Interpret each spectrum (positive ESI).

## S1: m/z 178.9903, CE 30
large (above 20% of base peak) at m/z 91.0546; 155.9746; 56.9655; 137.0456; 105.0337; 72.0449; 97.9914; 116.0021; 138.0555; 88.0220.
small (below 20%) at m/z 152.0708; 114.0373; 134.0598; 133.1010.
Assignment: No confident formula. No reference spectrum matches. The spectrum may be mixed. Retention 9.9 min.

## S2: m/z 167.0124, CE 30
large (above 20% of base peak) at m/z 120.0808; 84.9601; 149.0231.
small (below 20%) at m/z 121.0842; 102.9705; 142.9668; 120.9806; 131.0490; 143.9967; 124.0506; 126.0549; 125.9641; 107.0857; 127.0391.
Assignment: No confident formula. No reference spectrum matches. The spectrum may be mixed. Retention 9.9 min.

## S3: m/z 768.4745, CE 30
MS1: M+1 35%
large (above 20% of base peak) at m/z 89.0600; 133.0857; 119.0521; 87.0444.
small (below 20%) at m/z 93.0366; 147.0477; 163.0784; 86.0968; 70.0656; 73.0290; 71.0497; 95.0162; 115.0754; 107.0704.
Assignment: Small ions: 133.0857 C6H13O3+, 115.0754 C6H11O2+, 107.0704 C4H11O3+, 89.0600 C4H9O2+, 87.0444 C4H7O2+, 86.0968 C5H12N+, 73.0290 C3H5O2+, 71.0497 C4H7O+, 70.0656 C4H8N+. Commonly read as 133.0857 (polyethylene glycol unit), 89.0600 (polyethylene glycol unit), though other structures fit. No confident formula. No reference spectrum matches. Retention 10.8 min.

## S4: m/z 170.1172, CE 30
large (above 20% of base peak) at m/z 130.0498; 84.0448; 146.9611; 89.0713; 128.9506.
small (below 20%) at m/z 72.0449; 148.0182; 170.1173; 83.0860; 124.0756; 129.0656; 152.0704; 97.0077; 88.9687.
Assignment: Composition C9H16NO2+; not identified further. Much of the strong signal is not assigned to this ion. The spectrum may be mixed. Retention 9.5 min.

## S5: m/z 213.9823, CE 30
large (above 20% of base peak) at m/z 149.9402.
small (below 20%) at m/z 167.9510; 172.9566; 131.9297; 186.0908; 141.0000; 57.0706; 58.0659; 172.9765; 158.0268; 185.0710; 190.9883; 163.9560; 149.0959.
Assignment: Reads as iron adduct ion (FeC6H9N3Cl+). The spectrum may be mixed. Retention 10.0 min.

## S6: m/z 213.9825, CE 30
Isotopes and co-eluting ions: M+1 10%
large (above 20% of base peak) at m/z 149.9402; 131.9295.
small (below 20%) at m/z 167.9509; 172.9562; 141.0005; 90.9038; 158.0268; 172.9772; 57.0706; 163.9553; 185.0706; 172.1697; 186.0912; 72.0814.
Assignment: Reads as iron adduct ion (FeC6H9N3Cl+). Retention 10.5 min.

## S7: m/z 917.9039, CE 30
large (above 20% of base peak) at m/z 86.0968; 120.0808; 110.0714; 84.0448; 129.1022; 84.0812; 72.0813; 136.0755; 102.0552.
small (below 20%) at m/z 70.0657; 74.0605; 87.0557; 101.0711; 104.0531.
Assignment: Small ions: 136.0755 C8H10NO+, 129.1022 C6H13N2O+, 120.0808 C8H10N+, 110.0714 C5H8N3+, 102.0552 C4H8NO2+, 101.0711 C4H9N2O+, 87.0557 C3H7N2O+, 86.0968 C5H12N+, 84.0812 C5H10N+, 84.0448 C4H6NO+, 74.0605 C3H8NO+, 72.0813 C4H10N+, 70.0657 C4H8N+. Commonly read as 136.0755 (tyrosine immonium), 120.0808 (phenylalanine immonium), 110.0714 (histidine immonium), though other structures fit. No confident formula. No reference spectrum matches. The spectrum may be mixed. Retention 9.9 min.

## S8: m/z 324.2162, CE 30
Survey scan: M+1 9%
large (above 20% of base peak) at m/z 149.0233 [C8H5O3+ loss of C10H25NO]; 57.0706 [C4H9+].
small (below 20%) at m/z 100.7306; 121.9765; 127.4415; 68.5031; 88.3513.
Assignment: Composition C18H30NO4+; not identified further. Retention 9.7 min.
Candidates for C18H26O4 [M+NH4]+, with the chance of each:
- 4-decoxycarbonylbenzoic acid, CCCCCCCCCCOC(=O)c1ccc(C(=O)O)cc1 (in silico) (0.07)
- Decyl hydrogen phthalate, CCCCCCCCCCOC(=O)c1ccccc1C(=O)O (0.03)
- Monoisodecyl phthalate, CC(C)CCCCCCCOC(=O)c1ccccc1C(=O)O (0.03)
- other (0.87)

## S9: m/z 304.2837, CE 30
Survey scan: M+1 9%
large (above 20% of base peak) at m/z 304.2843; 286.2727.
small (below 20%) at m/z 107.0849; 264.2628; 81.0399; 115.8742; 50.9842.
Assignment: Composition C17H38NO3+; not identified further. This scan alone may not settle the call. Retention 10.7 min.

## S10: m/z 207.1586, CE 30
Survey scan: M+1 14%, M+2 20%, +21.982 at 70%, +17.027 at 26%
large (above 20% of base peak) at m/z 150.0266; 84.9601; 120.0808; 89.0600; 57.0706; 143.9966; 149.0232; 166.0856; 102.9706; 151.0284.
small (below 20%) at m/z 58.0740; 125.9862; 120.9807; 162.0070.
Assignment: Small ions: 120.0808 C8H10N+, 89.0600 C4H9O2+. Commonly read as 120.0808 (phenylalanine immonium), 89.0600 (polyethylene glycol unit), though other structures fit. No confident formula. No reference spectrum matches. Retention 10.2 min.

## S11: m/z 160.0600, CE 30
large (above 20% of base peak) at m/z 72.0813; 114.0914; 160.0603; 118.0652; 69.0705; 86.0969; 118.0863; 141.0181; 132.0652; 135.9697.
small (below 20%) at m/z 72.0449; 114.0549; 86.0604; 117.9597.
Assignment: Ion formula probably C6H10NO4+. The spectrum may be mixed. Retention 10.4 min.

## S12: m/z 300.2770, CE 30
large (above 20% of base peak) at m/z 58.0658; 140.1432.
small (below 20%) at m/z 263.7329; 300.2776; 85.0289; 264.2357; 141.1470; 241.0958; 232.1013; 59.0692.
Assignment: Small ions: 85.0289 C4H5O2+. No confident formula. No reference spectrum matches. Retention 10.0 min.

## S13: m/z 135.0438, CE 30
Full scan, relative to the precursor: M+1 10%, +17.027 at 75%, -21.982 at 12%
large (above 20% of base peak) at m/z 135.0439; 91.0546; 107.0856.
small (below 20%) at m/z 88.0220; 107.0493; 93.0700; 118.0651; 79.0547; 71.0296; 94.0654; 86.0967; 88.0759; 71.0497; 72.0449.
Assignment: Losses from the precursor: CO to 107.0493, CO2 to 91.0546. Small ions: 107.0493 C7H7O+, 91.0546 C7H7+, 88.0759 C4H10NO+, 79.0547 C6H7+, 72.0449 C3H6NO+, 71.0497 C4H7O+. Commonly read as 91.0546 (benzyl or tropylium), though other structures fit. No confident formula. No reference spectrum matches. Retention 9.6 min.

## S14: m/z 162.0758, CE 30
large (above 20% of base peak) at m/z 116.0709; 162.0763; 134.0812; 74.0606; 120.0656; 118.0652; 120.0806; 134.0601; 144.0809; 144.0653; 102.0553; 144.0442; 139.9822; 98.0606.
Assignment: Ion C6H12NO4+, likely [M+H]+ of C6H11NO4; structure open. The spectrum may be mixed. Retention 10.3 min.

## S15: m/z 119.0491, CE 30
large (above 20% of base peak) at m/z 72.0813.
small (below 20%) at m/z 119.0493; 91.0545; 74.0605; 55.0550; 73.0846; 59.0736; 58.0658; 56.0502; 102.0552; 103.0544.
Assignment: Ion formula probably C8H7O+. Much of the strong signal is not assigned to this ion. The spectrum may be mixed. Retention 10.0 min.

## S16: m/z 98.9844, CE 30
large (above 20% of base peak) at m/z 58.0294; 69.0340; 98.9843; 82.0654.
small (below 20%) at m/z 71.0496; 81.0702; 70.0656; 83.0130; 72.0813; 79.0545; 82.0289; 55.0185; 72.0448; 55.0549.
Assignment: No confident formula. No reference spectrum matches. The spectrum may be mixed. Retention 10.7 min.

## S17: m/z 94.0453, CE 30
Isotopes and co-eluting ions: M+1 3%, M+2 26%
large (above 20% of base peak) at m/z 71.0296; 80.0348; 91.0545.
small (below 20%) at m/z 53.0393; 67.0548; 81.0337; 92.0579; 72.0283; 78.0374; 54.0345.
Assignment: No confident formula. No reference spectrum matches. Retention 9.5 min.

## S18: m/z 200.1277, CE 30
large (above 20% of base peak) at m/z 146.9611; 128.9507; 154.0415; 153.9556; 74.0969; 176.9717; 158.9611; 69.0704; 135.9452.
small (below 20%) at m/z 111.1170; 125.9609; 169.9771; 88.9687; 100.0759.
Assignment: Reads as inorganic or metal-containing ion. The spectrum may be mixed. Retention 9.5 min.

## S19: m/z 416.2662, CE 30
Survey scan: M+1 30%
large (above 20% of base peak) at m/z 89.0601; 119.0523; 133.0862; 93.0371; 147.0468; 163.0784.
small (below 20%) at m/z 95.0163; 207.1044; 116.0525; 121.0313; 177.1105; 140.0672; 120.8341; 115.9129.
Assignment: Small ions: 133.0862 C6H13O3+, 89.0601 C4H9O2+. Commonly read as 133.0862 (polyethylene glycol unit), 89.0601 (polyethylene glycol unit), though other structures fit. No confident formula. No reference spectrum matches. Retention 10.1 min.

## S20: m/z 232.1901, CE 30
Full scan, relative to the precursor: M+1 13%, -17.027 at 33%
large (above 20% of base peak) at m/z 88.0760 [C4H10NO+ loss of C8H16O2]; 171.1378 [C10H19O2+ loss of C2H7NO]; 57.0706 [C4H9+ loss of C8H17NO3]; 174.1275.
small (below 20%) at m/z 232.1904 [precursor]; 106.0864 [C4H12NO2+ loss of C8H14O]; 72.0449 [C3H6NO+ loss of C9H20O2]; 186.0904; 70.0659 [C4H8N+ loss of C8H18O3]; 99.1170; 186.0765; 172.1412; 86.0970; 172.9486.
Assignment: Tentatively N,N-bis(2-hydroxyethyl)octanamide, CCCCCCCC(=O)N(CCO)CCO (C12H25NO3, [M+H]+). Likely class: Fatty Acyls. Retention 9.7 min.
Candidates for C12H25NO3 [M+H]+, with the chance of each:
- N,N-bis(2-hydroxyethyl)octanamide, CCCCCCCC(=O)N(CCO)CCO (0.66)
- other (0.34)

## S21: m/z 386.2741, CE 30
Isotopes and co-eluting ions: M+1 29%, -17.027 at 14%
large (above 20% of base peak) at m/z 89.0601 [C4H9O2+]; 133.0859 [C6H13O3+]; 87.0808 [C5H11O+]; 131.1066 [C7H15O2+].
small (below 20%) at m/z 69.0704 [C5H9+]; 175.1329 [C9H19O3+]; 177.1117; 73.0654; 107.0705; 339.0536; 81.0702; 90.0633; 112.1523; 210.2353.
Assignment: Tentatively CCCOCCOCCOCCOCCOCCOCCOCCO (C17H36O8, [M+NH4]+). Likely class: Organooxygen compounds. Retention 9.9 min.
Candidates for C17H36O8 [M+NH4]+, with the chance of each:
- CCCOCCOCCOCCOCCOCCOCCOCCO (0.62)
- CC(C)OCCOCCOCCOCCOCCOCCOCCO (0.06)
- other (0.32)

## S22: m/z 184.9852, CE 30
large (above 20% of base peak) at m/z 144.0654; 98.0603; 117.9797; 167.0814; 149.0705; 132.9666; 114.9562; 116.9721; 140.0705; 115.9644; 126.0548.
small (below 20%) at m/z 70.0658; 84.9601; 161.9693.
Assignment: No confident formula. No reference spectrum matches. The spectrum may be mixed. Retention 11.0 min.

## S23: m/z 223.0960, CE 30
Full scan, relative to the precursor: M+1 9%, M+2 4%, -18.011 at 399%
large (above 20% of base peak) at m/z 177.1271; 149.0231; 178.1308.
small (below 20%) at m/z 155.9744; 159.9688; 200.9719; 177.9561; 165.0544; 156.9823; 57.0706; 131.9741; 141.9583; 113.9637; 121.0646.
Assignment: Ion formula probably C12H15O4+. Much of the strong signal is not assigned to this ion. Retention 10.4 min.

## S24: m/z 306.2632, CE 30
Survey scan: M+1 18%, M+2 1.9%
large (above 20% of base peak) at m/z 306.2634 [precursor]; 200.2006 [C12H26NO+ loss of C4H10O3]; 244.2267 [C14H30NO2+ loss of C2H6O2].
small (below 20%) at m/z 288.2528 [C16H34NO3+ loss of H2O]; 201.2041; 245.2299; 88.0761 [C4H10NO+]; 102.0915; 146.1173; 132.1017; 70.0657.
Assignment: Tentatively 2-[2-[2-(2-hydroxyethoxy)ethyl-octylamino]ethoxy]ethanol, CCCCCCCCN(CCOCCO)CCOCCO (C16H35NO4, [M+H]+). Retention 9.9 min.
Candidates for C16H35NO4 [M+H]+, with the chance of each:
- 2-[2-[2-(2-hydroxyethoxy)ethyl-octylamino]ethoxy]ethanol, CCCCCCCCN(CCOCCO)CCOCCO (0.57)
- other (0.43)

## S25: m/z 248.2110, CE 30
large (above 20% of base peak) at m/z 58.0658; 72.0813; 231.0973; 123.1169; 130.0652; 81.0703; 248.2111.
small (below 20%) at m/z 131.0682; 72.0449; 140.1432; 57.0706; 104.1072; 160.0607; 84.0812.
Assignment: Small ions: 140.1432 C9H18N+, 123.1169 C9H15+, 81.0703 C6H9+, 72.0813 C4H10N+. No confident formula. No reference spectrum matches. Retention 9.6 min.

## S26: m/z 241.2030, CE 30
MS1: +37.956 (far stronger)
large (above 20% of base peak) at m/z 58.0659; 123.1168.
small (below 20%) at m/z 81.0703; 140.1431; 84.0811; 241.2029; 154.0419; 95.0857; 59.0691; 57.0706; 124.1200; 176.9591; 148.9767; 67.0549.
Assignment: Small ions: 140.1431 C9H18N+, 84.0811 C5H10N+. No confident formula. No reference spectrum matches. Retention 9.6 min.

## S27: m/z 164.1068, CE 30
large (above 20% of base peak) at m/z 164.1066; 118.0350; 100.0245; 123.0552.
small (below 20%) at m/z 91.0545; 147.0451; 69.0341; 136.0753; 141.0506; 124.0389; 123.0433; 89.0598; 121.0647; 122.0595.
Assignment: Ion formula probably C10H14NO+. This spectrum alone may not be enough to confirm it. The spectrum may be mixed. Retention 10.2 min.

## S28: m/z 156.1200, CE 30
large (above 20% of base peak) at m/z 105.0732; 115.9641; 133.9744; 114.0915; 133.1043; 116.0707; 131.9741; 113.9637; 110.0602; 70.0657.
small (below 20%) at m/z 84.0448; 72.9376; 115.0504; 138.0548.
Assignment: No confident formula. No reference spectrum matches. The spectrum may be mixed. Retention 10.3 min.

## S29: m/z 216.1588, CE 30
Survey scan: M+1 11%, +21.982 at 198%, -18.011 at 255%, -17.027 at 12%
large (above 20% of base peak) at m/z 198.1487 [C11H20NO2+ loss of H2O]; 151.9384; 135.1165 [C10H15+ loss of CH7NO3].
small (below 20%) at m/z 152.1428 [C10H18N+ loss of CH2O2 + H2O]; 153.1267 [C10H17O+ loss of CH5NO2]; 170.1535 [C10H20NO+ loss of CH2O2]; 169.9497; 174.9545; 74.0970 [C4H12N+ loss of C7H10O3]; 199.1520; 133.9285; 69.0705 [C5H9+ loss of C6H13NO3]; 111.1170 [C8H15+ loss of C3H7NO3]; 198.1127.
Assignment: Ion C11H22NO3+, likely [M+H]+ of C11H21NO3; structure open. Retention 10.1 min.
Candidates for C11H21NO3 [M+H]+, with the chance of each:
- 11-amino-11-oxoundecanoic acid, NC(=O)CCCCCCCCCC(=O)O (in silico) (0.12)
- other (0.88)

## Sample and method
Species: Mus musculus
Acquired on: Thermo Q Exactive Orbitrap
Study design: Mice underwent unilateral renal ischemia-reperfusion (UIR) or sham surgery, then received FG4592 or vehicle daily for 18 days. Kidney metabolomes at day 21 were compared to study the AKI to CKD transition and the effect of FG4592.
Run details: strain: C57BL/6; material: kidney; time: day 21 after surgery; method: positive mode; treatment: unilateral ischemia-reperfusion (UIR)
Title: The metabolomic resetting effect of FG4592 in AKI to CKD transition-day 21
